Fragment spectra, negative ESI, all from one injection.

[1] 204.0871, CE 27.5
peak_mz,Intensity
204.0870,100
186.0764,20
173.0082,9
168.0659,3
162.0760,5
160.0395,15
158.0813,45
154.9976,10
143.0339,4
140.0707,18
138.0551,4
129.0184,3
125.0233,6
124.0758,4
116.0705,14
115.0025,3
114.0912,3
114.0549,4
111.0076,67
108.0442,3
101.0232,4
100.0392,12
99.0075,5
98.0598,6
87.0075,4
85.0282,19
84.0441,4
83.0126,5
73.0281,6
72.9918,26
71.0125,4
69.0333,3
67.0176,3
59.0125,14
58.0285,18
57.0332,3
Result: Precursor loses H2O to 186.0764, CH2O2 to 158.0813, CH2O2 + H2O to 140.0707, C6H10O4 to 58.0285.

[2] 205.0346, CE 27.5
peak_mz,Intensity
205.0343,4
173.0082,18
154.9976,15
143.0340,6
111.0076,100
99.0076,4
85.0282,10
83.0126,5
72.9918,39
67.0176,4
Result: Precursor loses CH4O to 173.0082, C5H8O4 to 72.9918.

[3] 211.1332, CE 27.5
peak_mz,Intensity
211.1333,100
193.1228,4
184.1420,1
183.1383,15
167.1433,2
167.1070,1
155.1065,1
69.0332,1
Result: Precursor loses H2O to 193.1228, CO to 183.1383, CO2 to 167.1433.

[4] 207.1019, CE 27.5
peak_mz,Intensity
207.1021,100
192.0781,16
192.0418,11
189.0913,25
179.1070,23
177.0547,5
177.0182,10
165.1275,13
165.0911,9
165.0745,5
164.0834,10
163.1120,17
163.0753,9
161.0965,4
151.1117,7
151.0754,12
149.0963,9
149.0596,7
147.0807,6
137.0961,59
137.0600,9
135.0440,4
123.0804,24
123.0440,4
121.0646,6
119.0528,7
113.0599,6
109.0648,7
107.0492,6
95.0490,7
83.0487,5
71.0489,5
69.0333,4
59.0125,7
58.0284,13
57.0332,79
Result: Precursor loses H2O to 189.0913, CO to 179.1070, C2H2O to 165.0911, CO2 to 163.1120.

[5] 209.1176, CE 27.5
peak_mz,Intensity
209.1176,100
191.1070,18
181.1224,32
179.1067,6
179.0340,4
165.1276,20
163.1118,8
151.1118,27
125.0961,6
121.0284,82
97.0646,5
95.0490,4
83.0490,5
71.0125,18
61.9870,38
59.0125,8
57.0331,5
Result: Precursor loses H2O to 191.1070, CO to 181.1224, CO2 to 165.1276.

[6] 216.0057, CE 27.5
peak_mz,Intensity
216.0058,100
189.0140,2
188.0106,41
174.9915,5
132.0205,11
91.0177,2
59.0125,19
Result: Best ion formula, uncertain: C9H2N3O4-.

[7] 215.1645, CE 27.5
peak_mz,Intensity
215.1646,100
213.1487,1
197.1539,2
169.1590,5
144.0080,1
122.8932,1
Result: Precursor loses H2O to 197.1539, CH2O2 to 169.1590.

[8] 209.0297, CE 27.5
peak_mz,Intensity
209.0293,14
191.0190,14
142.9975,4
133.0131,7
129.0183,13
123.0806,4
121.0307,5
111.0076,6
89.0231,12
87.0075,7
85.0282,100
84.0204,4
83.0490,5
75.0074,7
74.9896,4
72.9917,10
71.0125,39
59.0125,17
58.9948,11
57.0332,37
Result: Best ion formula, uncertain: C6H9O8-. This spectrum alone may not be enough to confirm it.

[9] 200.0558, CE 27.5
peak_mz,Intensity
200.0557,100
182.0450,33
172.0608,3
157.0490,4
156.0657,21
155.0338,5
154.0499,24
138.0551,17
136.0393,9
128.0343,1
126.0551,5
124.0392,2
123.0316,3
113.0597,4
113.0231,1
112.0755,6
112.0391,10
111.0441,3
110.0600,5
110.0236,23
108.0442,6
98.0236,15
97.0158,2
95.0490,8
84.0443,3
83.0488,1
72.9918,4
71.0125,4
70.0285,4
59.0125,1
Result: Precursor loses H2O to 182.0450, CO2 to 156.0657, CH2O2 to 154.0499, CH2O2 + H2O to 136.0393.

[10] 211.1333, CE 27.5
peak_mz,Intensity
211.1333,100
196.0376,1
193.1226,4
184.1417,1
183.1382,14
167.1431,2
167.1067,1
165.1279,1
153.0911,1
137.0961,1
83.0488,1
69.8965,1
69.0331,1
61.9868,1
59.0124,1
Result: Precursor loses H2O to 193.1226, CO to 183.1382, CO2 to 167.1431.

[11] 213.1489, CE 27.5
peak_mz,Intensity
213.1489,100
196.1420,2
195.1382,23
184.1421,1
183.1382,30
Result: Precursor loses H2O to 195.1382, CH2O to 183.1382.

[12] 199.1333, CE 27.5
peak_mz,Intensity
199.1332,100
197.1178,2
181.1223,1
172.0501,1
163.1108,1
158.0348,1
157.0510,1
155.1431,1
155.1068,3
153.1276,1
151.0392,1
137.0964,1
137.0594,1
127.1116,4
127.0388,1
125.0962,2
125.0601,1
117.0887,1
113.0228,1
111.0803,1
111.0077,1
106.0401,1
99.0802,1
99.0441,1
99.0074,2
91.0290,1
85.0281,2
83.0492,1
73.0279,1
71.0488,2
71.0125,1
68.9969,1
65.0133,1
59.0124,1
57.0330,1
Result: Precursor loses H2O to 181.1223, CO2 to 155.1431, CH2O2 to 153.1276.

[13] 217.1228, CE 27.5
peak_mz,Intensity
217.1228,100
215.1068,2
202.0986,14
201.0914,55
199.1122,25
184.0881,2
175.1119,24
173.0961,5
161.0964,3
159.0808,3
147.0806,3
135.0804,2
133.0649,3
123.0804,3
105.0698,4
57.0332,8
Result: Precursor loses H2O to 199.1122, C2H2O to 175.1119.

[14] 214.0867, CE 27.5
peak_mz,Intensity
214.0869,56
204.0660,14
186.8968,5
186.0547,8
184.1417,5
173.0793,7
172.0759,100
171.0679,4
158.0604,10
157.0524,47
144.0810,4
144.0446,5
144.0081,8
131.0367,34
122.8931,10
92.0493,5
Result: Best ion formula, uncertain: C13H12NO2-.

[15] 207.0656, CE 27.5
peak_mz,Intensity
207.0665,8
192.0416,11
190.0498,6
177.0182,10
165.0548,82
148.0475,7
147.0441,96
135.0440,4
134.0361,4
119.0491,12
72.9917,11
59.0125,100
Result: Precursor loses C2H2O to 165.0548, C2H4O2 to 147.0441.

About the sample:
Source given for the study: Citrus trifoliata
Mass spectrometer: Q Exactive
Data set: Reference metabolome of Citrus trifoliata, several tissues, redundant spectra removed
